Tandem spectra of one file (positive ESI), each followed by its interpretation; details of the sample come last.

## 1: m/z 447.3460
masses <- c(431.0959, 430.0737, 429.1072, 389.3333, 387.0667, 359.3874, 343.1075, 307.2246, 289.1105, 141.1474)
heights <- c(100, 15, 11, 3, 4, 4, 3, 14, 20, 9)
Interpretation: Ion formula probably C28H47O4+. Some main peaks are unassigned, so the spectrum may be mixed. tR 0.8 min.

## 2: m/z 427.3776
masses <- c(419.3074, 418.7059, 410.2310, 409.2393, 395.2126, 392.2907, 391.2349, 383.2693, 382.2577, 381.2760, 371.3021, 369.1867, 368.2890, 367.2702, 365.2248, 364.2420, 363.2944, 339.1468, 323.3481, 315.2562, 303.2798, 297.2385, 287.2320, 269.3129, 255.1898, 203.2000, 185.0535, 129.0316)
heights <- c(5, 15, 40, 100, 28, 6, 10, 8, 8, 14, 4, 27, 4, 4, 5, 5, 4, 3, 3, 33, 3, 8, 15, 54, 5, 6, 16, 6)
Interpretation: Ion formula probably C26H51O4+. Some main peaks are unassigned, so the spectrum may be mixed. tR 2.7 min.

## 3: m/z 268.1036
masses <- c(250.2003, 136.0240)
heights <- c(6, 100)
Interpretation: No confident match or formula. tR 2.8 min.

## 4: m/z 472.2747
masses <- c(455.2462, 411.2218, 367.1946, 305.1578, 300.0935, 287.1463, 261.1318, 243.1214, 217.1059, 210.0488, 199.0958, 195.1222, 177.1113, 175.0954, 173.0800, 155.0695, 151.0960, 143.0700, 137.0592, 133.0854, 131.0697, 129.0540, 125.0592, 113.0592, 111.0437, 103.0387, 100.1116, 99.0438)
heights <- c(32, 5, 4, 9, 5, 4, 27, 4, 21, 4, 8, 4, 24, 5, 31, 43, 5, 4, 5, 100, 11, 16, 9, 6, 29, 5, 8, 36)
assignment <- c("C20H39O11+", "C18H35O10+", NA, NA, "C9H18NO10+", NA, NA, "C12H19O5+", "C10H17O5+", NA, "C10H15O4+", "C8H19O5+", "C8H17O4+", "C8H15O4+", "C8H13O4+", "C8H11O3+", "C6H15O4+", NA, "C8H9O2+", "C6H13O3+", "C6H11O3+", "C6H9O3+", "C7H9O2+", "C6H9O2+", "C6H7O2+", "C4H7O3+", NA, "C5H7O2+")
Interpretation: Likely formula C20H38O11 ([M+NH4]+, ion C20H42NO11+). Estimated probability 0.80. tR 3.8 min.

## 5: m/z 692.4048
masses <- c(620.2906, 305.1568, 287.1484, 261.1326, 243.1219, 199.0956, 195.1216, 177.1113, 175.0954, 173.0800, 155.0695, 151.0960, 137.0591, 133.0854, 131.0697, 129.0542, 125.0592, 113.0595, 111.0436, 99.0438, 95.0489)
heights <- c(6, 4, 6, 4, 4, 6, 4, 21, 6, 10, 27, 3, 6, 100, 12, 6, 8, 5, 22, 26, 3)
assignment <- c(NA, NA, "C14H23O6+", NA, NA, "C10H15O4+", NA, "C8H17O4+", "C8H15O4+", "C8H13O4+", "C8H11O3+", NA, "C8H9O2+", "C6H13O3+", "C6H11O3+", "C6H9O3+", "C7H9O2+", "C6H9O2+", "C6H7O2+", "C5H7O2+", NA)
Interpretation: Ion formula probably C30H62NO16+. Estimated probability 0.52. tR 3.9 min.

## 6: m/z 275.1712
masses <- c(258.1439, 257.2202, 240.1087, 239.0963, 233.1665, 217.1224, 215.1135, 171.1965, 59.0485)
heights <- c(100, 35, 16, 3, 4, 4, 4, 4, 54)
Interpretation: Neutral losses: NH3 to 258.1439. By mass alone: 59.0485 C3H7O+. tR 4.0 min.

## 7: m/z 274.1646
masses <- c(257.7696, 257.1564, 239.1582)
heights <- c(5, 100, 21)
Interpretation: Composition C13H24NO5+; not identified further. This scan alone may not settle the call. Some main peaks are unassigned, so the spectrum may be mixed. tR 4.5 min.

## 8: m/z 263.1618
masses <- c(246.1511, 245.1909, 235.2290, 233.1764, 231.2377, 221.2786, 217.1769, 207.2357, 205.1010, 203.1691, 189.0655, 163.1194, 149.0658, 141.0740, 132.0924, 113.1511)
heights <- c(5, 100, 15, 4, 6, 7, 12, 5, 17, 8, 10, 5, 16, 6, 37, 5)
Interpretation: Ion formula probably C16H23O3+. This scan alone may not settle the call. Some main peaks are unassigned, so the spectrum may be mixed. tR 6.5 min.

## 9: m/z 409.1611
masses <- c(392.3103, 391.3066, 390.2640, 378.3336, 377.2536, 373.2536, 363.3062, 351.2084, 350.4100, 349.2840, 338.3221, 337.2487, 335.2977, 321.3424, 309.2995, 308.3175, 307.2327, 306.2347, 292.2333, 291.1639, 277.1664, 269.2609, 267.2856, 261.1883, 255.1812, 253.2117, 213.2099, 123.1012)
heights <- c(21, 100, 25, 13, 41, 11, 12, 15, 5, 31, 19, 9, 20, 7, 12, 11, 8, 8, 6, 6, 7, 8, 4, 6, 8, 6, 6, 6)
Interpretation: Ion formula probably C22H26NaO6+. tR 8.3 min.

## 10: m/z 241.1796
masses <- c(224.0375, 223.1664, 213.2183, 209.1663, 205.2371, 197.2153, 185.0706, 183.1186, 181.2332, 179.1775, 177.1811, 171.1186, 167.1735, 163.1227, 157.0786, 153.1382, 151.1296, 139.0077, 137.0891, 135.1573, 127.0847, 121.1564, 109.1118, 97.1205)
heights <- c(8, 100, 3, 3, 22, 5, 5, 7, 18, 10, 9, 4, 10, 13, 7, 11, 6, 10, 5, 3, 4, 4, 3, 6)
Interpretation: Ion formula probably C14H25O3+. tR 10.3 min.

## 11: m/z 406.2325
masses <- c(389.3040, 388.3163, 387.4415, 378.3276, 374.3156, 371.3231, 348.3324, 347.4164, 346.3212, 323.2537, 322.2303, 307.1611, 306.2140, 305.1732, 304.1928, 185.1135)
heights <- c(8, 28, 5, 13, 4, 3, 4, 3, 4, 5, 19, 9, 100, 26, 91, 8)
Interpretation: Composition C21H32N3O5+; not identified further. This scan alone may not settle the call. tR 10.5 min.

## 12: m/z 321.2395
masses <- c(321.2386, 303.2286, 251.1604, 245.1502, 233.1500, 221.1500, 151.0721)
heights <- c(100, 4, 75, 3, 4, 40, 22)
assignment <- c("precursor", "C18H32NaO2+", "C13H24NaO3+", NA, "C13H22NaO2+", "C12H22NaO2+", "C7H12NaO2+")
Interpretation: Ion formula probably C18H34NaO3+. This spectrum alone may not be enough to confirm it. Estimated probability 0.74. tR 11.2 min.

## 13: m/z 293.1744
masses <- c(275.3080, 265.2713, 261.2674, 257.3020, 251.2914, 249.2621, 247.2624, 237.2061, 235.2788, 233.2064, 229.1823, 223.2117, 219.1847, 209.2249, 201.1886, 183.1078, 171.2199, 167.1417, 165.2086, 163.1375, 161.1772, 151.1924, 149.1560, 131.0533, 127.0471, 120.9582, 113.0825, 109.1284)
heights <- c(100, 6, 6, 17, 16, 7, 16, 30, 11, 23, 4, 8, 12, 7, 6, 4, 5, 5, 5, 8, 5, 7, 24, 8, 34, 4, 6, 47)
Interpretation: Ion formula probably C17H25O4+. This scan alone may not settle the call. Some main peaks are unassigned, so the spectrum may be mixed. tR 13.5 min.

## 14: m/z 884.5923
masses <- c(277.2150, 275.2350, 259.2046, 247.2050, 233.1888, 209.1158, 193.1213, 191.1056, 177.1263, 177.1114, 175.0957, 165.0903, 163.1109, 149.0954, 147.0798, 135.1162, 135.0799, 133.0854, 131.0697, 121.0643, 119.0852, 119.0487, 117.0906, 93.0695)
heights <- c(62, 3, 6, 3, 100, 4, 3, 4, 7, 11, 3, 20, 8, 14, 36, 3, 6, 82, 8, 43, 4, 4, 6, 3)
assignment <- c("C18H29O2+", NA, "C18H27O+", NA, "C16H25O+", NA, NA, NA, "C12H17O+", "C8H17O4+", NA, "C10H13O2+", "C11H15O+", "C10H13O+", "C10H11O+", NA, "C9H11O+", "C6H13O3+", "C6H11O3+", "C8H9O+", NA, NA, "C6H13O2+", NA)
Interpretation: Likely formula C44H82O16 ([M+NH4]+, ion C44H86NO16+). Estimated probability 0.71. tR 13.5 min.
Candidates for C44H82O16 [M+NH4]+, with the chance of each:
CC(C)(C)CC(C)(C)c1ccc(OCCOCCOCCOCCOCCOCCOCCOCCOCCOCCOCCOCCOCCOCCOCCO)cc1: 24%
CCCCCCCCc1ccc(OCCOCCOCCOCCOCCOCCOCCOCCOCCOCCOCCOCCOCCOCCOCCO)cc1: 12%
none of these: 64%

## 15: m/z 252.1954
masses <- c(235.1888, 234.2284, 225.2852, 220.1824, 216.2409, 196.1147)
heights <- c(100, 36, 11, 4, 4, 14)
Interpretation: Ion formula probably C15H26NO2+. Some main peaks are unassigned, so the spectrum may be mixed. tR 13.5 min.

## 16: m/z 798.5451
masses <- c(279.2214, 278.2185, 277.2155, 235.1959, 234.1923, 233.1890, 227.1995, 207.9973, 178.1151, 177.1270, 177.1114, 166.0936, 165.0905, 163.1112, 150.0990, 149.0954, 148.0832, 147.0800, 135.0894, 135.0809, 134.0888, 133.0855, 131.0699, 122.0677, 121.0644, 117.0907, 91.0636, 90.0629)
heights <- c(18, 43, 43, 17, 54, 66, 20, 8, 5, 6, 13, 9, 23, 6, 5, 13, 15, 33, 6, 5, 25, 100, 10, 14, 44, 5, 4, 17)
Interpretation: Likely formula C40H74O14 ([M+NH4]+, ion C40H78NO14+). The selected precursor is its M+2 isotope peak. Estimated probability 0.76. tR 13.9 min.

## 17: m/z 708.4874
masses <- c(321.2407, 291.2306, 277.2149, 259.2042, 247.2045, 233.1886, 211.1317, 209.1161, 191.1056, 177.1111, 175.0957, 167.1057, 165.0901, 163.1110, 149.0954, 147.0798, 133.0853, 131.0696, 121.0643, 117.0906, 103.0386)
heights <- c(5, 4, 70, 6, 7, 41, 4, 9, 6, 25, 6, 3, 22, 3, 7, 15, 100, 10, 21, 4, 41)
assignment <- c("C20H33O3+", "C19H31O2+", "C18H29O2+", "C18H27O+", "C17H27O+", "C16H25O+", NA, "C12H17O3+", "C12H15O2+", "C8H17O4+", "C8H15O4+", NA, "C10H13O2+", NA, "C10H13O+", "C10H11O+", "C6H13O3+", "C6H11O3+", "C8H9O+", NA, "C4H7O3+")
Interpretation: Likely formula C36H66O12 ([M+NH4]+, ion C36H70NO12+). Estimated probability 0.90. tR 15.2 min.
Candidates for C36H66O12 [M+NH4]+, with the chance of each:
Octoxynol-11, CC(C)(C)CC(C)(C)c1ccc(OCCOCCOCCOCCOCCOCCOCCOCCOCCOCCOCCO)cc1: 27%
CCCCCCCCc1ccc(OCCOCCOCCOCCOCCOCCOCCOCCOCCOCCOCCO)cc1: 20%
none of these: 53%

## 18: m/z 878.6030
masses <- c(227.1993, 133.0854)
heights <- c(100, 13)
assignment <- c("C14H27O2+", "C6H13O3+")
Interpretation: [M+NH4]+ of C42H84O17; probably CCCCCCCCCCCC(=O)OCCOCCOCCOCCOCCOCCOCCOCCOCCOCCOCCOCCOCCOCCOCCO or a near isomer. Likely class: Fatty Acyls. Estimated probability 0.75. tR 15.4 min.
Candidates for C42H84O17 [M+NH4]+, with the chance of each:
CCCCCCCCCCCC(=O)OCCOCCOCCOCCOCCOCCOCCOCCOCCOCCOCCOCCOCCOCCOCCO: 75%
none of these: 25%

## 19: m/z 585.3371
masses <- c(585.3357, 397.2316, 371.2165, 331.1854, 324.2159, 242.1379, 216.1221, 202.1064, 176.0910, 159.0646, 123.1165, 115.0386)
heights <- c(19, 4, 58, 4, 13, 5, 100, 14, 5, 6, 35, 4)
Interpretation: By mass alone: 123.1165 C9H15+. Formula candidates: C29H49N2O10+ (score 0.08, explains 100%). tR 15.9 min.

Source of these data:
Sample origin: Homo sapiens
Instrument: LTQ Orbitrap Velos
Sample: material: primary lung fibroblasts; method: lipidomics LC-MS/MS, HSST3 column, positive mode; treatment: mock infection (control); time: 0 h
Title: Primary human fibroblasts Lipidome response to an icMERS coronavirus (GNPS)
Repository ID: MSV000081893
